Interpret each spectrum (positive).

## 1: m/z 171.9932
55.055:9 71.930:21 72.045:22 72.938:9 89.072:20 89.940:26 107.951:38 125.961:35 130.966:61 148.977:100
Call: Likely inorganic or metal-containing ion. RT = 0.5 min

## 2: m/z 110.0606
55.055:3[C4H7+] 67.042:4 68.050:4[C4H6N+] 82.066:14[C5H8N+] 87.005:3 110.061:100[C6H8NO+ precursor]
Call: Ion C6H8NO+, likely [M+H]+ of C6H7NO; structure open. RT = 0.5 min.
Chance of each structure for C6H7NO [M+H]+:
Cn1cccc1C=O: 12%
5-methyl-2-methylidene-1H-pyrrol-3-one, C=C1NC(C)=CC1=O: 7%
6-Methyl-3-hydroxypyridine, Cc1ccc(O)cn1: 5%
2-methyl-1,3-oxazepine, CC1=NC=CC=CO1: 4%
5,6-dihydro-4H-furo[2,3-b]pyrrole, c1cc2c(o1)NCC2: 4%
not listed: 68%

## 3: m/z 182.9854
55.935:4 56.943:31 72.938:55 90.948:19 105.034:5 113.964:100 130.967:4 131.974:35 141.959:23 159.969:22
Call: Likely inorganic or metal-containing ion. RT = 0.5 min

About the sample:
Source: Mus musculus domesticus
Instrument: Q Exactive
Material: serum
Project: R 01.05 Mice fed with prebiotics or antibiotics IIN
Tags: Mice serum, antibiotics, prebiotics
